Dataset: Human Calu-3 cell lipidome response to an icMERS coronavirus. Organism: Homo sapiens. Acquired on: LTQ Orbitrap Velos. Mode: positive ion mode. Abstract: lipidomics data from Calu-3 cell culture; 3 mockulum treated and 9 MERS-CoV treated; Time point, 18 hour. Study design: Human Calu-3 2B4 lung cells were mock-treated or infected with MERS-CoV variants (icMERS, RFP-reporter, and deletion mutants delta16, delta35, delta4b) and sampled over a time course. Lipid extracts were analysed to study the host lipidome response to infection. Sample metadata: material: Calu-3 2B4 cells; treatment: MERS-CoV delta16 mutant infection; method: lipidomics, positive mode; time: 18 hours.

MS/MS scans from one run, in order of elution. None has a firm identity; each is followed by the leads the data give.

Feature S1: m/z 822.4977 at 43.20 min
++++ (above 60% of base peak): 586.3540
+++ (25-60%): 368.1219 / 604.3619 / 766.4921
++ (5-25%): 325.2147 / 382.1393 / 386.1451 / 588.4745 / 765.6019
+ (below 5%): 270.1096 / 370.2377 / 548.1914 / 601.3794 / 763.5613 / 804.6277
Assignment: C48H69N3NaO7+; most likely C48H69N3O7 as [M+Na]+. No structure assigned. A better scan would help confirm this. Estimated probability 0.83.
Peak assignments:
- 766.4921 C48H66N2O6+•
- 586.3540 C37H48NO5+
Possible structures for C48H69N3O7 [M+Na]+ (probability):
- CC(C)(C)c1cc(Cn2c(=O)n(Cc3cc(C(C)(C)C)c(O)c(C(C)(C)C)c3)c(=O)n(Cc3cc(C(C)(C)C)c(O)c(C(C)(C)CO)c3)c2=O)cc(C(C)(C)C)c1O (in silico): 0.05
- CC(C)(C)c1cc(Cn2c(=O)n(Cc3cc(C(C)(C)C)c(O)c(C(C)(C)C)c3)c(=O)n(C(O)c3cc(C(C)(C)C)c(O)c(C(C)(C)C)c3)c2=O)cc(C(C)(C)C)c1O (in silico): 0.03
- CC(C)(C)c1cc(Cn2c(=O)n(Cc3cc(C(C)(C)C)c(O)c(C(C)(C)C)c3)c(=O)n(Cc3cc(C(C)(C)C)c(O)c(C(C)(C)C)c3O)c2=O)cc(C(C)(C)C)c1O (in silico): 0.03
- something else: 0.89

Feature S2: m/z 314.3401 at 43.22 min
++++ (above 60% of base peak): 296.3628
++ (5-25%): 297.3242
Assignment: Tentative composition C20H44NO+.

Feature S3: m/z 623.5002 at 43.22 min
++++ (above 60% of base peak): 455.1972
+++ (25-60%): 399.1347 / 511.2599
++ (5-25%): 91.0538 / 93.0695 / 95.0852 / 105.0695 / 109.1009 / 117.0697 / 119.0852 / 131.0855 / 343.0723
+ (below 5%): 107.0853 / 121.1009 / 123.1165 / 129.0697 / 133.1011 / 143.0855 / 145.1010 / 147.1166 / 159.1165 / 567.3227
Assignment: Fragments with one fitting formula: 131.0855 C10H11+, 119.0852 C9H11+, 117.0697 C9H9+, 109.1009 C8H13+, 105.0695 C8H9+, 95.0852 C7H11+, 93.0695 C7H9+, 91.0538 C7H7+.

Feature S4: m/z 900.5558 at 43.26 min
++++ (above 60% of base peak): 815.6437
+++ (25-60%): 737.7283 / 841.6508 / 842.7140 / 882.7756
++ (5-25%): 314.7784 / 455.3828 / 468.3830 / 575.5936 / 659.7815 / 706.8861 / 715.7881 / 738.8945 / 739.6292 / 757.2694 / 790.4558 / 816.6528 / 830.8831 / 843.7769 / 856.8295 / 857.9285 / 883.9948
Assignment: Tentative composition C47H83NO13P+. This ion alone may not settle the call.

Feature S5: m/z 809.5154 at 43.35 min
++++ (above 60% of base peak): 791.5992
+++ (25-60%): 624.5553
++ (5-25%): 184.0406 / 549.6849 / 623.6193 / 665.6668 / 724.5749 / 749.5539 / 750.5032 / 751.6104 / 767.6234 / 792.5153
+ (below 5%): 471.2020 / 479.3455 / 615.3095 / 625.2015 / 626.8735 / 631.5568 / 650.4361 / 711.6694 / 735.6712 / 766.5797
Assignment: Tentative composition C41H78O13P+. This ion alone may not settle the call.

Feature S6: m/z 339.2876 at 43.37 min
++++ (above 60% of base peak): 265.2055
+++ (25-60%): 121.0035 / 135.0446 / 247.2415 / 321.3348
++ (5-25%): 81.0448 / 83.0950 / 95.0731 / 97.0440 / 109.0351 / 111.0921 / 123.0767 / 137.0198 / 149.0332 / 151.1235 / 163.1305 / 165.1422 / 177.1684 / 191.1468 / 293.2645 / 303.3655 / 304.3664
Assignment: Tentative composition C21H39O3+. Some main peaks are unassigned, so the spectrum may be mixed.

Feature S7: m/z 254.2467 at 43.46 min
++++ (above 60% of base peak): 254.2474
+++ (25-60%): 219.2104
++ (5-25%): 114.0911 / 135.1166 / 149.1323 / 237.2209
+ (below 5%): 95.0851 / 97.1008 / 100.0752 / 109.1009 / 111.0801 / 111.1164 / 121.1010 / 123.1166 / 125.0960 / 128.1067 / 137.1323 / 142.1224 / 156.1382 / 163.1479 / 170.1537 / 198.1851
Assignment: A weak lead: FA 16:1 amide, C16H31NO, [M+H]+. Estimated probability 0.57.
Peak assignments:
- 254.2474 precursor
- 237.2209 C16H29O+ (loss of NH3)
- 219.2104 C16H27+ (loss of H2O + NH3)
- 198.1851 C12H24NO+ (loss of C4H8)
- 170.1537 C10H20NO+ (loss of C6H12)
- 156.1382 C9H18NO+ (loss of C7H14)
- 142.1224 C8H16NO+
- 137.1323 C10H17+
- 135.1166 C10H15+
- 128.1067 C7H14NO+
- 125.0960 C8H13O+
- 123.1166 C9H15+
- 121.1010 C9H13+
- 114.0911 C6H12NO+
- 111.1164 C8H15+
- 111.0801 C7H11O+
- 109.1009 C8H13+
- 100.0752 C5H10NO+
- 97.1008 C7H13+
- 95.0851 C7H11+

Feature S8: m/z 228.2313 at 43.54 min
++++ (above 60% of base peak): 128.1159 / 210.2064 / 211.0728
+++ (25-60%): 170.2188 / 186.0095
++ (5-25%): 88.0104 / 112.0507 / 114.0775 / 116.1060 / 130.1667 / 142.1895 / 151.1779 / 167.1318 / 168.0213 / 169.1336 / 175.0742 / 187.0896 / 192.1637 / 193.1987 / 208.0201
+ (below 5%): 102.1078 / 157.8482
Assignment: Tentative composition C14H30NO+. A better scan would help confirm this. Some main peaks are unassigned, so the spectrum may be mixed.

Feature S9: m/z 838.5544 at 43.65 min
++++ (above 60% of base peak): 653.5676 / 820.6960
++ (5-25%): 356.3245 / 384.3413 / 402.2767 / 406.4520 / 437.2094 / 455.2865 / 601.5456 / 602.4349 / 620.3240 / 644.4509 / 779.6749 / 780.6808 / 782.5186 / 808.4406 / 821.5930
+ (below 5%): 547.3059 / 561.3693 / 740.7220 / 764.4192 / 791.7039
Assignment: Tentative composition C46H81NO10P+. Estimated probability 0.58.
Peak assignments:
- 653.5676 C40H77O6+
- 602.4349 C36H61NO4P+
- 561.3693 C33H54O5P+

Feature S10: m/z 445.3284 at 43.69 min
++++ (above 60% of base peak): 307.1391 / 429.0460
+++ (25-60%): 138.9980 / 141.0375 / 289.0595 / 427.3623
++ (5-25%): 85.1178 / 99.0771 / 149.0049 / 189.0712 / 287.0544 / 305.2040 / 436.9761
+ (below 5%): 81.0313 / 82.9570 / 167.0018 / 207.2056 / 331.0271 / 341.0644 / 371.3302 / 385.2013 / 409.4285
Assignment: Tentative composition C28H45O4+. A better scan would help confirm this. Some main peaks are unassigned, so the spectrum may be mixed.

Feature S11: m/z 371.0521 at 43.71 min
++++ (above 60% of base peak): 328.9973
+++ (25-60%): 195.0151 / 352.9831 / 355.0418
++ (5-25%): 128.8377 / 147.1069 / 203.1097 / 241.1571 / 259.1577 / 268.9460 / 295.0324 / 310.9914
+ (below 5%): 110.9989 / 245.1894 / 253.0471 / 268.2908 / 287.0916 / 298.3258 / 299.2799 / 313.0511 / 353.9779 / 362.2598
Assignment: Reads as metal adduct ion. A better scan would help confirm this. Estimated probability 0.76.

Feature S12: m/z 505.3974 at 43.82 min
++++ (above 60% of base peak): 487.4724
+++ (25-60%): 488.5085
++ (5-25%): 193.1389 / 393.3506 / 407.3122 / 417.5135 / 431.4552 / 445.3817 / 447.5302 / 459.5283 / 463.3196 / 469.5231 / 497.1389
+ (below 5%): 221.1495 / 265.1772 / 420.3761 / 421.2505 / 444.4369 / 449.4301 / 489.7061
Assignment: Tentative composition C30H53N2O4+. A better scan would help confirm this.

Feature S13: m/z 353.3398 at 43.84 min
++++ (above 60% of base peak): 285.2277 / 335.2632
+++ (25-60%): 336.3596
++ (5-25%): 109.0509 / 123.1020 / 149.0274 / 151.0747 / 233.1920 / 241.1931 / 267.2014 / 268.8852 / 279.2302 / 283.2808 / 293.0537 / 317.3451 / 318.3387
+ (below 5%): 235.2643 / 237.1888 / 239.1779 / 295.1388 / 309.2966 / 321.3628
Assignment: Ion formula C23H45O2+; adduct and structure open. A better scan would help confirm this. Some main peaks are unassigned, so the spectrum may be mixed.

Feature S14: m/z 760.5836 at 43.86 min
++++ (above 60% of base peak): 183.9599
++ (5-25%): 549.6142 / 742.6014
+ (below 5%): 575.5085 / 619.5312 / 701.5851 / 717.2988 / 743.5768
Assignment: Ion formula C42H83NO8P+; adduct and structure open. A better scan would help confirm this. Some main peaks are unassigned, so the spectrum may be mixed.

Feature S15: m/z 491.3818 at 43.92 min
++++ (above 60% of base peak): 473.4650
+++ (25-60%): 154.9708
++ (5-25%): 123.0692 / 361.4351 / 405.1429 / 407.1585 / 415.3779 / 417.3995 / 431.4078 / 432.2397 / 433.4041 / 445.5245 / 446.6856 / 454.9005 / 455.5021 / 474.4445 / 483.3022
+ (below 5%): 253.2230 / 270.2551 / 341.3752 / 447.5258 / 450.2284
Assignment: Tentative composition C29H51N2O4+. A better scan would help confirm this.

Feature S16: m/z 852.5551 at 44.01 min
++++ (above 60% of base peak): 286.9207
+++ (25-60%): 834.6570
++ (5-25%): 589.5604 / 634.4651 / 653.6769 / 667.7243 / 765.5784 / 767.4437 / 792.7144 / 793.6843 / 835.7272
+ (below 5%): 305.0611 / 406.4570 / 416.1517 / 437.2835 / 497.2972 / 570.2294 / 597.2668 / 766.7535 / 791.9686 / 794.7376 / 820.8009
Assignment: Tentative composition C43H83NO13P+. Some main peaks are unassigned, so the spectrum may be mixed.

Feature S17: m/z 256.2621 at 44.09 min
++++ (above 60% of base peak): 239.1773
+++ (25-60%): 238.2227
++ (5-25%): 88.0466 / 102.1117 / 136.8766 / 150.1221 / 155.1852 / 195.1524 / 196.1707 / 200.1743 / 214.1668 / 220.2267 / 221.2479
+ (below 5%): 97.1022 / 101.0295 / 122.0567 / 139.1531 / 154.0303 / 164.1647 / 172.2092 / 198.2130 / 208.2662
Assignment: Tentative composition C16H34NO+. Some main peaks are unassigned, so the spectrum may be mixed.

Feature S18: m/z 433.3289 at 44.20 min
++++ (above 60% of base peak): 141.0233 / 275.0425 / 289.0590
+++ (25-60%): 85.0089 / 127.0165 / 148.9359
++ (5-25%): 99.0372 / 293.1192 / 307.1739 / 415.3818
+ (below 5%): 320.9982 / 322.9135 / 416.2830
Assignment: Tentative composition C27H45O4+. A better scan would help confirm this. Some main peaks are unassigned, so the spectrum may be mixed.

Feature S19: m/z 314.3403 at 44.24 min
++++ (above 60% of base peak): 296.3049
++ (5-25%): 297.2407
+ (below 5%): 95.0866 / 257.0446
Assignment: Tentative composition C20H44NO+. A better scan would help confirm this.

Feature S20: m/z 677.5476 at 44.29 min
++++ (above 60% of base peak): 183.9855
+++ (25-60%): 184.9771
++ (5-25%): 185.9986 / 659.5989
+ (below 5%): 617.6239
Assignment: Reads as inorganic or metal-containing ion. A better scan would help confirm this. Estimated probability 0.78.

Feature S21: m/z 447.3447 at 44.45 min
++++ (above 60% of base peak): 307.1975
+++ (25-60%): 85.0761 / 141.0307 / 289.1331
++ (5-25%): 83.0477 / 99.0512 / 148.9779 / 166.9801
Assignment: Tentative composition C28H47O4+. A better scan would help confirm this. Some main peaks are unassigned, so the spectrum may be mixed.

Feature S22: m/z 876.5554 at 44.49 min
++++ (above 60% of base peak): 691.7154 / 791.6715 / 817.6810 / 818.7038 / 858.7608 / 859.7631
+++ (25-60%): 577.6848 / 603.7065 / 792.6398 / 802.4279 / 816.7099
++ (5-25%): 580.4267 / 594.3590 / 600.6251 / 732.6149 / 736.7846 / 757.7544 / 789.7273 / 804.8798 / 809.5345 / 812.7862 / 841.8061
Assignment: Tentative composition C45H83NO13P+. Some main peaks are unassigned, so the spectrum may be mixed.
